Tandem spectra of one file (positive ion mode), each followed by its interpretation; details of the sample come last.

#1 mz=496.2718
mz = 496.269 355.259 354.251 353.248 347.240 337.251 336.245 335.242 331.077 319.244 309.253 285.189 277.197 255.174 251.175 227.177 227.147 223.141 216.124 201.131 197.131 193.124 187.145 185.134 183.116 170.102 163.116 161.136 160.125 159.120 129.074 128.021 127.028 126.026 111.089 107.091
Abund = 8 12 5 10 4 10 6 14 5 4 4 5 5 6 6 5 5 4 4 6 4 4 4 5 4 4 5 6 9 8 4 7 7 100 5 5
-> The ion is C26H42NO6S+. Some main peaks are unassigned, so the spectrum may be mixed. Retention 4.2 min.

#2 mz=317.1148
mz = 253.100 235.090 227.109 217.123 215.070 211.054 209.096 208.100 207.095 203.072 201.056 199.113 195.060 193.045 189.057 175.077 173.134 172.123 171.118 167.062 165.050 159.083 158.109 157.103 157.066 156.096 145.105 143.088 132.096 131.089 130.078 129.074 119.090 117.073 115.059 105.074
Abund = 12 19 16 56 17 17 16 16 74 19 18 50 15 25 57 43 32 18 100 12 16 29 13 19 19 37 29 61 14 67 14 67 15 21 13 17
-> The ion is C15H22ClO5+. This scan alone may not settle the call. Retention 4.3 min.

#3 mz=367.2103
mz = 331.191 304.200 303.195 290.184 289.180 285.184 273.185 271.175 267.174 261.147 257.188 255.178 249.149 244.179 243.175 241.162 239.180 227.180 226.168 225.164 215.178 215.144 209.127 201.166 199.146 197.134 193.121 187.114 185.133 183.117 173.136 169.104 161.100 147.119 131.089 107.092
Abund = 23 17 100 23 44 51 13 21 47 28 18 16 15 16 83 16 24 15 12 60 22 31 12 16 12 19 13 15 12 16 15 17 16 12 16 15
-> Ion C20H31O6+, likely [M+H]+ of C20H30O6; structure open. Retention 4.3 min.

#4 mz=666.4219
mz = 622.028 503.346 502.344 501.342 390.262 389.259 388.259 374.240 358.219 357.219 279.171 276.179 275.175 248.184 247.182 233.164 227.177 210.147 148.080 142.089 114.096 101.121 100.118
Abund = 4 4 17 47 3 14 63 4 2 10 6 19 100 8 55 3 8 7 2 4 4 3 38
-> Ion C37H56N5O6+, likely [M+H]+ of C37H55N5O6; structure open. Likely class: Carboxylic acids and derivatives. Retention 4.5 min.
Peaks: m/z 210.147 C7H20N3O4+; m/z 227.177 C12H23N2O2+; m/z 247.182 C15H23N2O+; m/z 279.171 C15H23N2O3+; m/z 357.219 C21H29N2O3+; m/z 501.342 C34H45O3+ (loss of C3H11N5O3)

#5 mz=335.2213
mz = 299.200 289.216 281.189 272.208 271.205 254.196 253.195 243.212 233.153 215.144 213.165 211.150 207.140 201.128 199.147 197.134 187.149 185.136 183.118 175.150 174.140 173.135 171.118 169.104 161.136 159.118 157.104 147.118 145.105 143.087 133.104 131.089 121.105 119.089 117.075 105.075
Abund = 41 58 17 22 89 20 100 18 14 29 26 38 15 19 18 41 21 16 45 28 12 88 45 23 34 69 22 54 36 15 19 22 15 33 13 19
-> Ion C20H31O4+, likely [M+H]+ of C20H30O4; structure open. Retention 4.5 min.

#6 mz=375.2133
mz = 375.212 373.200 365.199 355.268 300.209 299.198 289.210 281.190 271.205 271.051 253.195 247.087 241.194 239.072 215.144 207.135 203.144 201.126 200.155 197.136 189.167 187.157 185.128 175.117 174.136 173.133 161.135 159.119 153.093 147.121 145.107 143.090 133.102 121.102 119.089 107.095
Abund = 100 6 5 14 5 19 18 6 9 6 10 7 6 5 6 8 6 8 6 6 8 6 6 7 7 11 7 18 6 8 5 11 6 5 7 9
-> Low-mass fragments fit 173.133 C13H17+, 159.119 C12H15+, 153.093 C9H13O2+, 133.102 C10H13+, 121.102 C9H13+. Retention 4.5 min.

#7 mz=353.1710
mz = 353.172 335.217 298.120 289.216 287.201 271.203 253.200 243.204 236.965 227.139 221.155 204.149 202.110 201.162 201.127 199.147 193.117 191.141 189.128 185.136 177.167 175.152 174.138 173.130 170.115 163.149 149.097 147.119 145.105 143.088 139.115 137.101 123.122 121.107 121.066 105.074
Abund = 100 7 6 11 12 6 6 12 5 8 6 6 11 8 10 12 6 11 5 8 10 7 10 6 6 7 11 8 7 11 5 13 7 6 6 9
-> Best ion formula, uncertain: C20H26NaO4+. This scan alone may not settle the call. Retention 4.6 min.

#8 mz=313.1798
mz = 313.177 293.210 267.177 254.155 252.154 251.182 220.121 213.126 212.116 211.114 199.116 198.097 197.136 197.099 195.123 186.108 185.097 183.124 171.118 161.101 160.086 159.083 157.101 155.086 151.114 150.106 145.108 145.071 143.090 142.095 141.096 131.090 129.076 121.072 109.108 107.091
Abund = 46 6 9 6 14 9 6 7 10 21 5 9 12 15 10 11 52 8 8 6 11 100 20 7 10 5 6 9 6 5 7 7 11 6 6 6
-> The ion is C20H25O3+. Some main peaks are unassigned, so the spectrum may be mixed. Retention 4.6 min.

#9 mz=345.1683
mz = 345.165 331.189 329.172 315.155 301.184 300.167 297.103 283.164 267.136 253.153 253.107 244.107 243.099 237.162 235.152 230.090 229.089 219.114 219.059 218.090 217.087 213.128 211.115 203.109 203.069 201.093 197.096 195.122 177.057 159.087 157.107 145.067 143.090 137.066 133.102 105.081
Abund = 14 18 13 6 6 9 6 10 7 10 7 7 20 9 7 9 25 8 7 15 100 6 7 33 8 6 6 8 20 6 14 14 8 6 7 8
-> Ion C20H25O5+, likely [M+H]+ of C20H24O5; structure open. Retention 4.6 min.

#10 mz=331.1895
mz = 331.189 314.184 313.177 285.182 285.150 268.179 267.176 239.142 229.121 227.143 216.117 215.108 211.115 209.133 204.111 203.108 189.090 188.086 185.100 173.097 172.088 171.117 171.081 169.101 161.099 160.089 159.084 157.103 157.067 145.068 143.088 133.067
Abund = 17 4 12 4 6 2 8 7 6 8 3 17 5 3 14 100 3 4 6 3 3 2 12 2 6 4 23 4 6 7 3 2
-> Ion C20H27O4+, likely [M+H]+ of C20H26O4; structure open. This scan alone may not settle the call. Retention 4.6 min.
Possible structures for C20H26O4 [M+H]+ (probability): 15-Hydroxy-7-oxodehydroabietic acid, CC(C)(O)c1ccc2c(c1)C(=O)CC1C(C)(C(=O)O)CCCC21C, p=0.46; CC(C)c1c(O)ccc2c1C(=O)CC1C(C)(C(=O)O)CCCC21C, p=0.03; none of these, p=0.51
Peaks: m/z 157.103 C12H13+ (loss of C8H14O4); m/z 171.081 C12H11O+ (loss of C8H16O3); m/z 203.108 C13H15O2+ (loss of C7H12O2); m/z 215.108 C14H15O2+ (loss of C6H12O2); m/z 227.143 C16H19O+ (loss of C4H8O3); m/z 267.176 C19H23O+ (loss of CH2O2 + H2O); m/z 285.150 C18H21O3+ (loss of C2H6O); m/z 331.189 C20H27O4+ (precursor)

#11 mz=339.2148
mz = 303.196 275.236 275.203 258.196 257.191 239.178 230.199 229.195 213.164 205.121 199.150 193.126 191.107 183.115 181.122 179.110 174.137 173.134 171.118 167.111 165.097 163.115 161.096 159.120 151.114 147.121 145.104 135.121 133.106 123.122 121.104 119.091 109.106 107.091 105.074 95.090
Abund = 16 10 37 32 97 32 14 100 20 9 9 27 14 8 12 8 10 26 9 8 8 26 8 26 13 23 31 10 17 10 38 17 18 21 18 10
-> The ion is C19H31O5+. This scan alone may not settle the call. Retention 4.6 min.

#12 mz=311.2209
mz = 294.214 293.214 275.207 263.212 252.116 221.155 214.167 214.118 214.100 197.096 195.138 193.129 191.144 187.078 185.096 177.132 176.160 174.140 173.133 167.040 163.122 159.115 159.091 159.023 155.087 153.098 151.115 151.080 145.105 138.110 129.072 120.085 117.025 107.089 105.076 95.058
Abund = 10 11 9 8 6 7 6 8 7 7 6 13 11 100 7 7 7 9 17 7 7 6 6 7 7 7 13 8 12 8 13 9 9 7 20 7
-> Best ion formula, uncertain: C18H31O4+. Some main peaks are unassigned, so the spectrum may be mixed. Retention 4.6 min.

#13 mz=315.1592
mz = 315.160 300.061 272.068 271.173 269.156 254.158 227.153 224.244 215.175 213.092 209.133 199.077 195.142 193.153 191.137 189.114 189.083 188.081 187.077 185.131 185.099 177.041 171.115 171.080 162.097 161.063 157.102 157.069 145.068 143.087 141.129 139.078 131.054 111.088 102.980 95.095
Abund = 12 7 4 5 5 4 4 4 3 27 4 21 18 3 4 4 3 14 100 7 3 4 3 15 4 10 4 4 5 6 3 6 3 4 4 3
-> Ion C19H23O4+, likely [M+H]+ of C19H22O4; structure open. Retention 4.7 min.
Peaks: m/z 143.087 C11H11+ (loss of C8H12O4); m/z 157.102 C12H13+ (loss of C7H10O4); m/z 171.080 C12H11O+ (loss of C7H12O3); m/z 187.077 C12H11O2+ (loss of C7H12O2); m/z 199.077 C13H11O2+ (loss of C6H12O2); m/z 213.092 C14H13O2+ (loss of C5H10O2); m/z 269.156 C18H21O2+ (loss of CH2O2); m/z 315.160 C19H23O4+ (precursor)

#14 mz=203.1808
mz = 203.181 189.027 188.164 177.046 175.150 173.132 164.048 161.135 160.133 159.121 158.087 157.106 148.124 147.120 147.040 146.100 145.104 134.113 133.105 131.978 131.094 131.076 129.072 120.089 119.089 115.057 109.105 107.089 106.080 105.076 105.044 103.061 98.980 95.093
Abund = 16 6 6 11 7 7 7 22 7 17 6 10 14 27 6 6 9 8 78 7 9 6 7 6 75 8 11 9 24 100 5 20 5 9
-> The ion is C15H23+. Some main peaks are unassigned, so the spectrum may be mixed. Retention 4.8 min.

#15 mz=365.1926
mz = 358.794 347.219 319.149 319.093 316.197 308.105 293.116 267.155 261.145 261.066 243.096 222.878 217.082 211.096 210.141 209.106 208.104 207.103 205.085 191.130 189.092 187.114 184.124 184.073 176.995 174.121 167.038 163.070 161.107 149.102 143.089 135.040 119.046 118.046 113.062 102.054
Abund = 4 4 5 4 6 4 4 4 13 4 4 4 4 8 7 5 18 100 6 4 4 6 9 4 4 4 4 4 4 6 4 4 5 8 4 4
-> Best ion formula, uncertain: C18H30NaO6+. Retention 4.9 min.
Peaks: m/z 189.092 C12H13O2+ (loss of C6H17NaO4); m/z 191.130 C9H19O4+ (loss of C9H11NaO2); m/z 205.085 C10H14NaO3+ (loss of C8H16O3); m/z 207.103 C12H15O3+ (loss of C6H15NaO3); m/z 211.096 C9H16NaO4+ (loss of C9H14O2)

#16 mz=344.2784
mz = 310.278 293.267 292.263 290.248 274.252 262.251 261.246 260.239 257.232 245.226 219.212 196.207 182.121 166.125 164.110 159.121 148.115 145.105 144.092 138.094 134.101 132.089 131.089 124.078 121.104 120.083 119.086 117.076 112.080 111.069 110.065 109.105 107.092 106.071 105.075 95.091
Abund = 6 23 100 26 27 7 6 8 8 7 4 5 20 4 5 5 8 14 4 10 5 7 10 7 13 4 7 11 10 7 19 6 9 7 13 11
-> Best ion formula, uncertain: C19H38NO4+. This scan alone may not settle the call. Retention 4.9 min.

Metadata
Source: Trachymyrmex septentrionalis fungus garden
Acquired on: maXis
Study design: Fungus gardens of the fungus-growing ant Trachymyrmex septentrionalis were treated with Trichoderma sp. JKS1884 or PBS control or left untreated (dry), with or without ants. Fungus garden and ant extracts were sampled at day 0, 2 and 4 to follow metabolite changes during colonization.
Treatment: Trichoderma sp. JKS1884
Time: day 2
Extract: dichloromethane:methanol 2:1
Material: fungus garden
Project: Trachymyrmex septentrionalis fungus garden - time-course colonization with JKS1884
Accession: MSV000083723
